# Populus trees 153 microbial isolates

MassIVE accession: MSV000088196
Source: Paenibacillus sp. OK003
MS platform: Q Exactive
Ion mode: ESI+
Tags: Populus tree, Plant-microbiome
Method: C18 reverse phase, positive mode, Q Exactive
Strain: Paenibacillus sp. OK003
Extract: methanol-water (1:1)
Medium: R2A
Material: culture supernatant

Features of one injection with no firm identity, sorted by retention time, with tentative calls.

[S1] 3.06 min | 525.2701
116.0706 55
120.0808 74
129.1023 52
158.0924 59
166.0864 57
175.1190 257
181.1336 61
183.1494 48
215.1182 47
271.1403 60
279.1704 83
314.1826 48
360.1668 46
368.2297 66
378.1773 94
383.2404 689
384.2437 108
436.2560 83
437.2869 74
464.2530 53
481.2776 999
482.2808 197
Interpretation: Tentative composition C28H37N4O6+. A better scan would help confirm this.

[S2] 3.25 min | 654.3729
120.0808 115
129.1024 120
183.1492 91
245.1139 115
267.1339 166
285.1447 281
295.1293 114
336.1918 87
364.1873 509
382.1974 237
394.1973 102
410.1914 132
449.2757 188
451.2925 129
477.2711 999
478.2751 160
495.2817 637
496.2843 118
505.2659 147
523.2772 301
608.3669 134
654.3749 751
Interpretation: Losses from the precursor: CH2O2 to 608.3669, C8H13NO5 to 451.2925. Tentative formulas, best first: C34H53N3NaO8+, score 0.69. Top candidate: [M+Na]+ of C34H53N3O8. Assuming C34H53N3NaO8+: fragment formulas: 608.3669 C33H51N3NaO6+, 523.2772 C28H40N2NaO6+, 495.2817 C27H40N2NaO5+, 477.2711 C27H38N2NaO4+, 451.2925 C26H40N2NaO3+, 394.1973 C19H28N3O6+, 382.1974 C18H28N3O6+, 336.1918 C17H26N3O4+, 295.1293 C14H19N2O5+, 285.1447 C13H21N2O5+, 267.1339 C13H19N2O4+, 245.1139 C10H17N2O5+, 183.1492 C10H19N2O+. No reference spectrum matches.

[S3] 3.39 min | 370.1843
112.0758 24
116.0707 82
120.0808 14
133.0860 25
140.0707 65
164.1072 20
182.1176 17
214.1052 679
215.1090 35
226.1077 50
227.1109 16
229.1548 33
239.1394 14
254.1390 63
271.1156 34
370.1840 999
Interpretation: Low-mass fragments fit 140.0707 C7H10NO2+, 116.0707 C5H10NO2+. No formula scored well. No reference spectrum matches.

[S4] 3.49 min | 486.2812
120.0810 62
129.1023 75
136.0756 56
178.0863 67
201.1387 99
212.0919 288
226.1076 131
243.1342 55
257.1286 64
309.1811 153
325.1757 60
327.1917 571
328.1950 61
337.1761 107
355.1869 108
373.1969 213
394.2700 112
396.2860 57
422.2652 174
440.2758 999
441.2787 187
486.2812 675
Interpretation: Tentative composition C23H40N3O8+. Confidence 0.58.
Peak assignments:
- m/z 136.0756 C8H10NO+
- m/z 178.0863 C10H12NO2+
- m/z 201.1387 C13H17N2+
- m/z 212.0919 C10H14NO4+
- m/z 226.1076 C11H16NO4+
- m/z 243.1342 C11H19N2O4+
- m/z 257.1286 C15H17N2O2+
- m/z 309.1811 C16H25N2O4+
- m/z 325.1757 C16H25N2O5+
- m/z 327.1917 C16H27N2O5+
- m/z 337.1761 C17H25N2O5+
- m/z 355.1869 C17H27N2O6+
- m/z 373.1969 C17H29N2O7+
- m/z 394.2700 C21H36N3O4+
- m/z 396.2860 C21H38N3O4+
- m/z 422.2652 C22H36N3O5+
- m/z 440.2758 C22H38N3O6+
- m/z 486.2812 C23H40N3O8+ (precursor)

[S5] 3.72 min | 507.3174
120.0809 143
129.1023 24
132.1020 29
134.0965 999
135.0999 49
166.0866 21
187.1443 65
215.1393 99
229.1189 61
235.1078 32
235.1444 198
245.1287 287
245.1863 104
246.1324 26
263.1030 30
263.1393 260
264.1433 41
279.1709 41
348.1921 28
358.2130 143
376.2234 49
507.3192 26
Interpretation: C26H43N4O6+; most likely C26H42N4O6 as [M+H]+. No structure assigned. Confidence 0.90.
Peak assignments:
- m/z 134.0965 C9H12N+
- m/z 187.1443 C9H19N2O2+
- m/z 215.1393 C10H19N2O3+
- m/z 229.1189 C10H17N2O4+
- m/z 235.1444 C13H19N2O2+
- m/z 245.1287 C14H17N2O2+
- m/z 245.1863 C12H25N2O3+
- m/z 263.1393 C14H19N2O3+
- m/z 279.1709 C15H23N2O3+
- m/z 358.2130 C20H28N3O3+
- m/z 376.2234 C20H30N3O4+
- m/z 507.3192 C26H43N4O6+ (precursor)

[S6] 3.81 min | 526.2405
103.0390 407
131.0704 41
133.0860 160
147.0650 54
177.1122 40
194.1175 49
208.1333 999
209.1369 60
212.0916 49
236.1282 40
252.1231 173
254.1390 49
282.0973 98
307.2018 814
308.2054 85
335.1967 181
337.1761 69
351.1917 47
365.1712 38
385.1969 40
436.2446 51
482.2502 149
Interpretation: Losses from the precursor: CO2 to 482.2502. Low-mass fragments fit 133.0860 C6H13O3+, 103.0390 C4H7O3+. No formula scored well. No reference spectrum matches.

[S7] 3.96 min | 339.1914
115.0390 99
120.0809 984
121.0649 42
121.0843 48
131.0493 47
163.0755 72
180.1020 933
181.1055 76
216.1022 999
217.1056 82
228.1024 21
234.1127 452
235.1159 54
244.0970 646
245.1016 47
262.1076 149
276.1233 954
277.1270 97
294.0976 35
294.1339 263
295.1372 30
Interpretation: Tentative composition C17H27N2O5+. Confidence 0.61.
Peak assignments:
- m/z 115.0390 C5H7O3+
- m/z 121.0649 C8H9O+
- m/z 131.0493 C9H7O+
- m/z 163.0755 C10H11O2+
- m/z 180.1020 C10H14NO2+
- m/z 234.1127 C13H16NO3+
- m/z 244.0970 C14H14NO3+
- m/z 262.1076 C14H16NO4+
- m/z 276.1233 C15H18NO4+
- m/z 294.1339 C15H20NO5+

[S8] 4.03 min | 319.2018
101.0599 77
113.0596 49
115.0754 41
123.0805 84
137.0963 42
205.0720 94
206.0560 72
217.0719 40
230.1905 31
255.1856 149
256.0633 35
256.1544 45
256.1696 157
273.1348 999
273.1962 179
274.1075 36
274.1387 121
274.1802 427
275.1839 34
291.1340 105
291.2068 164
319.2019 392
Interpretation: C18H27N2O3+; most likely C18H26N2O3 as [M+H]+. No structure assigned.
